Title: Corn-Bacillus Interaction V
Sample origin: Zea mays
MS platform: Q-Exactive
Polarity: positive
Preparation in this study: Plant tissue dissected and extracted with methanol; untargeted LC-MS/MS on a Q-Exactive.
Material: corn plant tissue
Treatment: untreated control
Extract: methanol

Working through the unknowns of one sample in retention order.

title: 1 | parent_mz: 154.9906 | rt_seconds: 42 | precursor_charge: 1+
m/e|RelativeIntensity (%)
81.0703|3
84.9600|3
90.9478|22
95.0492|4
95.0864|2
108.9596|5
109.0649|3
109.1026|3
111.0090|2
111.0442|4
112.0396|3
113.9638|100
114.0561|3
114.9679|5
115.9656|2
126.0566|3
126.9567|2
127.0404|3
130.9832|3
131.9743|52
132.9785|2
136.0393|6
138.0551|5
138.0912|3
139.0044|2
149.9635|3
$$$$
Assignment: Likely inorganic or metal-containing ion. Estimated probability 0.80.

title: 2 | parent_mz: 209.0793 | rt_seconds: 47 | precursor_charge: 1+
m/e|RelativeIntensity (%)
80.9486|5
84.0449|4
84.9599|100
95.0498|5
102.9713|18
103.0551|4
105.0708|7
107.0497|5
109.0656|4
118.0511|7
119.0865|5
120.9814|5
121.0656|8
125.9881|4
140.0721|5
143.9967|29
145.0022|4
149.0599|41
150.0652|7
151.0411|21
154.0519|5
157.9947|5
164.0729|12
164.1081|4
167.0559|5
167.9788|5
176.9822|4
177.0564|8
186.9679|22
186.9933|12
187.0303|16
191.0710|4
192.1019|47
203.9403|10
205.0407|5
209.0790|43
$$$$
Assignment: Best ion formula, uncertain: C9H14NaO4+. This spectrum alone may not be enough to confirm it. Some main peaks are unassigned, so the spectrum may be mixed.

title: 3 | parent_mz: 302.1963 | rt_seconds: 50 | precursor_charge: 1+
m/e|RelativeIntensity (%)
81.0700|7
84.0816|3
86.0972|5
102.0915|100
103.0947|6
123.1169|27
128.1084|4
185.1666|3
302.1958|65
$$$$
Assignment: [M+H]+ of C15H27NO5; best candidate, uncertain: CC1(C)CC(OC(=O)CCC(=O)O)CC(C)(C)N1CCO. Estimated probability 0.66.
Ranked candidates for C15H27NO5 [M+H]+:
CC1(C)CC(OC(=O)CCC(=O)O)CC(C)(C)N1CCO (0.66)
CC1(C)CC(O)CC(C)(C)N1CCOC(=O)CCC(=O)O (0.05)
CCON1C(C)(C)CC(OC(=O)CCC(=O)O)CC1(C)C (0.04)
CC(O)N1C(C)(C)CC(OC(=O)CCC(=O)O)CC1(C)C (0.03)
not listed (0.22)
